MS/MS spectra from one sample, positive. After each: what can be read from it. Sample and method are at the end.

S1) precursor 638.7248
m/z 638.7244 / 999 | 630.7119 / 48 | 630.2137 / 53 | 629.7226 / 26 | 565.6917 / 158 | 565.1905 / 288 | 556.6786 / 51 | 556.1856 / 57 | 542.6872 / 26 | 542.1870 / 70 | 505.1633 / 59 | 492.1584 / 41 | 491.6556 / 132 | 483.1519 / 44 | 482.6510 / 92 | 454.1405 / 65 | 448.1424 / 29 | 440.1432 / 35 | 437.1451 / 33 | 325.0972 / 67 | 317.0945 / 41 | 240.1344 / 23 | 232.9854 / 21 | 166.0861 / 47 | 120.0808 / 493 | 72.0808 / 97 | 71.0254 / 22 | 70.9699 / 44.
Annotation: Low-mass fragments fit 120.0808 C8H10N+, 72.0808 C4H10N+. Often a marker: 120.0808 (phenylalanine immonium); isomers are possible.

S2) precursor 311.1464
m/z 311.1468 / 999 <C14H24NaO6+ (precursor)> | 304.8465 / 37 | 293.9699 / 34 | 293.1363 / 71 <C14H22NaO5+ loss of H2O> | 287.9848 / 58 | 253.1045 / 54 <C11H18NaO5+ loss of C3H6O> | 251.1280 / 37 <C14H19O4+ loss of H5NaO2> | 251.0604 / 55 | 237.1102 / 336 <C11H18NaO4+ loss of C3H6O2> | 180.9781 / 41 | 165.0536 / 46 | 153.1003 / 44 | 137.0574 / 111 <C6H10NaO2+> | 123.0416 / 360 <C5H8NaO2+> | 98.9756 / 58 | 86.0318 / 70 | 85.0282 / 173 <C4H5O2+> | 80.9477 / 49.
Annotation: Tentative composition C14H24NaO6+. Estimated probability 0.80.

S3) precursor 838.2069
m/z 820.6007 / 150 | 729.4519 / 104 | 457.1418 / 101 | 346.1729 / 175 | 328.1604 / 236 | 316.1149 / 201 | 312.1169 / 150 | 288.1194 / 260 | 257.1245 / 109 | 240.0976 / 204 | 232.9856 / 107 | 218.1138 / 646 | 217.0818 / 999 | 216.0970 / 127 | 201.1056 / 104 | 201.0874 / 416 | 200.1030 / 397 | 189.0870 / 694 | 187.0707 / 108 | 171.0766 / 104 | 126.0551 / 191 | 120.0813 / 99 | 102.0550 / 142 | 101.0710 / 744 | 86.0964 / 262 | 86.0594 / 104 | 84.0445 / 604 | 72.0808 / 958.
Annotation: Low-mass fragments fit 171.0766 C7H11N2O3+, 126.0551 C6H8NO2+, 120.0813 C8H10N+, 102.0550 C4H8NO2+, 101.0710 C4H9N2O+, 86.0964 C5H12N+, 84.0445 C4H6NO+, 72.0808 C4H10N+. Often a marker: 86.0964 (leucine or isoleucine immonium), 84.0445 (glutamate or glutamine fragment); isomers are possible.

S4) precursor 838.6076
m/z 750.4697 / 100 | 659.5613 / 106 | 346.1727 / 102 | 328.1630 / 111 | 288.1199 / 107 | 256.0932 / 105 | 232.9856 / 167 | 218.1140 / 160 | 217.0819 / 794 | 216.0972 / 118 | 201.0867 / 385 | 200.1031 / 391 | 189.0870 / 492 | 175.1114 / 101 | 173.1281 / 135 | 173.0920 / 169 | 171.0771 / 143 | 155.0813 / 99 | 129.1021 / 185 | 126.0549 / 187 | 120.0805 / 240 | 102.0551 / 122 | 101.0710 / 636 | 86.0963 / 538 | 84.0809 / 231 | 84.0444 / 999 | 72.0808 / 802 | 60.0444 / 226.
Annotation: Low-mass fragments fit 173.1281 C8H17N2O2+, 173.0920 C7H13N2O3+, 155.0813 C7H11N2O2+, 129.1021 C6H13N2O+, 126.0549 C6H8NO2+, 120.0805 C8H10N+, 102.0551 C4H8NO2+, 101.0710 C4H9N2O+, 86.0963 C5H12N+, 84.0809 C5H10N+, 84.0444 C4H6NO+, 72.0808 C4H10N+, 60.0444 C2H6NO+. Often a marker: 120.0805 (phenylalanine immonium), 86.0963 (leucine or isoleucine immonium), 84.0809 (lysine or pipecolate immonium); isomers are possible.

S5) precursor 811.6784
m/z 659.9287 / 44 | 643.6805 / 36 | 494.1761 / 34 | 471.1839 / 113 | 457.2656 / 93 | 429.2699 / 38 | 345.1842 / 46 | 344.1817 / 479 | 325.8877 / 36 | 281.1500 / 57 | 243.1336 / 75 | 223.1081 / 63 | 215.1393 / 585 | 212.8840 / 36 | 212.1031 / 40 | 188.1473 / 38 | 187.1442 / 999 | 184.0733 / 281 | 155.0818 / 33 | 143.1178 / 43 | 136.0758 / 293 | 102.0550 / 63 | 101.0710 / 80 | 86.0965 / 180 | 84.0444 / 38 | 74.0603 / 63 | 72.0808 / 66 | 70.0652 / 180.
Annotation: Low-mass fragments fit 136.0758 C8H10NO+, 102.0550 C4H8NO2+, 101.0710 C4H9N2O+, 86.0965 C5H12N+, 74.0603 C3H8NO+, 72.0808 C4H10N+, 70.0652 C4H8N+. Often a marker: 136.0758 (tyrosine immonium), 70.0652 (proline immonium); isomers are possible.

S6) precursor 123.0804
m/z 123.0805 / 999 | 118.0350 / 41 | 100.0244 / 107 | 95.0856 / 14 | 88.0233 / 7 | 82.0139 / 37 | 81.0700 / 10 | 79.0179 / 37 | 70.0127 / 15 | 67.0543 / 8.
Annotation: C8H11O+; most likely C8H10O as [M+H]+. No structure assigned.

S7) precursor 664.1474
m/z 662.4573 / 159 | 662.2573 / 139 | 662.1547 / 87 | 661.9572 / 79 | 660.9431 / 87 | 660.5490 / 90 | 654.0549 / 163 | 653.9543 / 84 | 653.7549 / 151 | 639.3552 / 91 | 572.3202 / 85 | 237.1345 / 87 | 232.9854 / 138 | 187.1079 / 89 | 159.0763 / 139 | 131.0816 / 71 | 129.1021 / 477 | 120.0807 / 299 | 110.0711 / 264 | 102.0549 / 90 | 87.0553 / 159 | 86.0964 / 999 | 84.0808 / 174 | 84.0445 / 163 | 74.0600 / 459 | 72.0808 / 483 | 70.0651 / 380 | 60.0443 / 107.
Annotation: Low-mass fragments fit 159.0763 C6H11N2O3+, 131.0816 C5H11N2O2+, 129.1021 C6H13N2O+, 120.0807 C8H10N+, 110.0711 C5H8N3+, 102.0549 C4H8NO2+, 87.0553 C3H7N2O+, 86.0964 C5H12N+, 84.0808 C5H10N+, 84.0445 C4H6NO+, 74.0600 C3H8NO+, 72.0808 C4H10N+, 70.0651 C4H8N+, 60.0443 C2H6NO+. Often a marker: 120.0807 (phenylalanine immonium), 110.0711 (histidine immonium), 86.0964 (leucine or isoleucine immonium); isomers are possible.

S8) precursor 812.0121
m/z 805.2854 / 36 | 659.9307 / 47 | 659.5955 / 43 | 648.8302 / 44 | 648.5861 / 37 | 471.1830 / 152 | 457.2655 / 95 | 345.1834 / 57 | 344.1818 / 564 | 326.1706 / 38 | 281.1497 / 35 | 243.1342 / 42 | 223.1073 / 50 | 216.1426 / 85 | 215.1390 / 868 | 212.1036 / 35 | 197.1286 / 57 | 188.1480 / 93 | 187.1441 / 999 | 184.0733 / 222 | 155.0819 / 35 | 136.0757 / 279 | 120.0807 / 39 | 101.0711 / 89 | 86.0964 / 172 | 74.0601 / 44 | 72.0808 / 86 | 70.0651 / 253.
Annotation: Low-mass fragments fit 136.0757 C8H10NO+, 101.0711 C4H9N2O+, 86.0964 C5H12N+, 72.0808 C4H10N+, 70.0651 C4H8N+. Often a marker: 136.0757 (tyrosine immonium), 70.0651 (proline immonium); isomers are possible.

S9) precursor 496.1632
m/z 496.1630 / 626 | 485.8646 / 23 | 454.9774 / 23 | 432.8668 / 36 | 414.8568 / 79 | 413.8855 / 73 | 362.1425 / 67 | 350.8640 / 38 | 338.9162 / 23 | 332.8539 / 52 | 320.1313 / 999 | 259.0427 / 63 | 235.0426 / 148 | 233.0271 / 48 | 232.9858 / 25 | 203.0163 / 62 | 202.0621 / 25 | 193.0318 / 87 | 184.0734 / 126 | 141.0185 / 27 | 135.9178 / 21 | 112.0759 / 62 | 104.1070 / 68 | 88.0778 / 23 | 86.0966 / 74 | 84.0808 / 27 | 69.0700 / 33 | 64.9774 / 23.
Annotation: Precursor loses C6H8O6 to 320.1313. Candidate ion formulas, none certain: C23H30NO9S+ (score 0.56, explains 79%). Assuming C23H30NO9S+: main product ions: 362.1425 C19H24NO4S+, 320.1313 C17H22NO3S+, 259.0427 C14H11O3S+, 235.0426 C12H11O3S+, 233.0271 C12H9O3S+, 203.0163 C11H7O2S+, 193.0318 C10H9O2S+.

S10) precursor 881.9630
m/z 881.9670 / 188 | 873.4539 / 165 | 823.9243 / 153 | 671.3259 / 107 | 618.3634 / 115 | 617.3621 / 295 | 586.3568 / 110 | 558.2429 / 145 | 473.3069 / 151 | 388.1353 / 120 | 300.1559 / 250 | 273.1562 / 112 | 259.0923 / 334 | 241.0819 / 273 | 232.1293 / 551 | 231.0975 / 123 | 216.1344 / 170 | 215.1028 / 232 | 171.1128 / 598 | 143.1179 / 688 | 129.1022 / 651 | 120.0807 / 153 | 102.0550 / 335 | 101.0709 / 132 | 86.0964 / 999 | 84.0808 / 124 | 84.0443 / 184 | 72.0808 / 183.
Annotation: Low-mass fragments fit 171.1128 C8H15N2O2+, 143.1179 C7H15N2O+, 129.1022 C6H13N2O+, 120.0807 C8H10N+, 102.0550 C4H8NO2+, 101.0709 C4H9N2O+, 86.0964 C5H12N+, 84.0808 C5H10N+, 84.0443 C4H6NO+, 72.0808 C4H10N+. Often a marker: 120.0807 (phenylalanine immonium), 86.0964 (leucine or isoleucine immonium), 84.0443 (glutamate or glutamine fragment); isomers are possible.

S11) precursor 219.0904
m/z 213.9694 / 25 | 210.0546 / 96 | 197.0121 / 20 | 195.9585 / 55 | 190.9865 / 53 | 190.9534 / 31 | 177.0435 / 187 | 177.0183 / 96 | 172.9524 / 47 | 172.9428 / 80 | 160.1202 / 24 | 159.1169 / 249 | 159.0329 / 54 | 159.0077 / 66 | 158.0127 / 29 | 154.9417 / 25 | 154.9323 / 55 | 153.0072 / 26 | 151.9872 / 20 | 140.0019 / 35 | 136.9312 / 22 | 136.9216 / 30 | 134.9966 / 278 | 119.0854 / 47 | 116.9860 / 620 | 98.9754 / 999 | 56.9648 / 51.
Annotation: Precursor loses C3H6 to 177.0435.

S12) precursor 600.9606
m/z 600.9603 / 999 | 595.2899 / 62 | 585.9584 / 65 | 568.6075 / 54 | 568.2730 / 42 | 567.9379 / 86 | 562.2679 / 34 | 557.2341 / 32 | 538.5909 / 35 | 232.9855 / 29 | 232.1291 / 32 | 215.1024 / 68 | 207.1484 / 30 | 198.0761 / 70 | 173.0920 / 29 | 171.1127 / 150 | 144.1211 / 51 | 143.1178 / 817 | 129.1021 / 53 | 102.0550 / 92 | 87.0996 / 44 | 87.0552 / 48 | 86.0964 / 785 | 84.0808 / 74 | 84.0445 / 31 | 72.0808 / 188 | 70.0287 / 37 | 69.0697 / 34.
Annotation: Low-mass fragments fit 171.1127 C8H15N2O2+, 143.1178 C7H15N2O+, 129.1021 C6H13N2O+, 102.0550 C4H8NO2+, 87.0552 C3H7N2O+, 86.0964 C5H12N+, 84.0808 C5H10N+, 72.0808 C4H10N+. Often a marker: 86.0964 (leucine or isoleucine immonium); isomers are possible.

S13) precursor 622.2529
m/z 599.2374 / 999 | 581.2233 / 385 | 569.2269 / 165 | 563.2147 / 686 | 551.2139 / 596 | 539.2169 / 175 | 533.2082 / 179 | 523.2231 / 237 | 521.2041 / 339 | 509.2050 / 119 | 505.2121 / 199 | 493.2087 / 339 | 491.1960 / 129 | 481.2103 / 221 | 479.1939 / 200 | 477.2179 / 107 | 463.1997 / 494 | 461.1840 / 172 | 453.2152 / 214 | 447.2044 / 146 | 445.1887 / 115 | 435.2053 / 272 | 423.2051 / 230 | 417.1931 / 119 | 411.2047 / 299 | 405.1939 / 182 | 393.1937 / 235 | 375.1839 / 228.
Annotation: Unknown.

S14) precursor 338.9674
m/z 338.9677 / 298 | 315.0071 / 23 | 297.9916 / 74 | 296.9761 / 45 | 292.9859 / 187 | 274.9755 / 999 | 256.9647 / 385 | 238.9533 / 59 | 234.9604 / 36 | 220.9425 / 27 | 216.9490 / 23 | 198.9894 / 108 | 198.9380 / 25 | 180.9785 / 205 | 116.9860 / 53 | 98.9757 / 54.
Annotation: Likely inorganic or metal-containing ion. Estimated probability 0.80.

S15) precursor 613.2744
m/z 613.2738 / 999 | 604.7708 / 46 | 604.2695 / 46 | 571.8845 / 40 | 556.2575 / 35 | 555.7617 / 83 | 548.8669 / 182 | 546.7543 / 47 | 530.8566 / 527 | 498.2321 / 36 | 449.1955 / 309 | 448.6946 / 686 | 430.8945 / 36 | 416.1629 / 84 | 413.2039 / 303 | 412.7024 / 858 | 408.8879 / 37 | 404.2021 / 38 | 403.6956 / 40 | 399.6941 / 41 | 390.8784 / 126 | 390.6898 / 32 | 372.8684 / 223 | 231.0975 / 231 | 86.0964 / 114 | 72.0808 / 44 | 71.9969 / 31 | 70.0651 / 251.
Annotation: Low-mass fragments fit 86.0964 C5H12N+, 72.0808 C4H10N+, 70.0651 C4H8N+. Often a marker: 70.0651 (proline immonium); isomers are possible.
